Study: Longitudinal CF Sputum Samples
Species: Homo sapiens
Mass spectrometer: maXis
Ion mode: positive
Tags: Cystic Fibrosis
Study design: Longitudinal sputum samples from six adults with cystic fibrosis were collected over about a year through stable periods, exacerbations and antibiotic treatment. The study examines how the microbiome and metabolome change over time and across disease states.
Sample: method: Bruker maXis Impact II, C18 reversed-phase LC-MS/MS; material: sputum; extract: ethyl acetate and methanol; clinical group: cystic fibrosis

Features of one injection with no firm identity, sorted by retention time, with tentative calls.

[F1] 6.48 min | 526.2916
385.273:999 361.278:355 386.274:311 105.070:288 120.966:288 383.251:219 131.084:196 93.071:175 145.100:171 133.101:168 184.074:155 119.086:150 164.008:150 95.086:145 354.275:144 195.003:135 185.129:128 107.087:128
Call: Best ion formula, uncertain: C27H45NO7P+. Estimated probability 0.82.
Assigned peaks: 385.273: C25H37O3+ | 145.100: C11H13+ | 133.101: C10H13+ | 131.084: C10H11+ | 119.086: C9H11+ | 105.070: C8H9+ | 95.086: C7H11+

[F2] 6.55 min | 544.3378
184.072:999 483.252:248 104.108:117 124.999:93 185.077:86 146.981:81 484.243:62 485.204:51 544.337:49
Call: C28H51NO7P+; most likely C28H50NO7P as [M+H]+. No structure assigned. This scan alone may not settle the call. Estimated probability 0.83.
Assigned peaks: 544.337: precursor | 124.999: C2H6O4P+ | 104.108: C5H14NO+

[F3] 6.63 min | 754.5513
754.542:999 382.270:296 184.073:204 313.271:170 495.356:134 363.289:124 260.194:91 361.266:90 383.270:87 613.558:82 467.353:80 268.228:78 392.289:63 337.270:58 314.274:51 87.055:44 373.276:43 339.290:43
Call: Small ions: 87.055 C3H7N2O+.
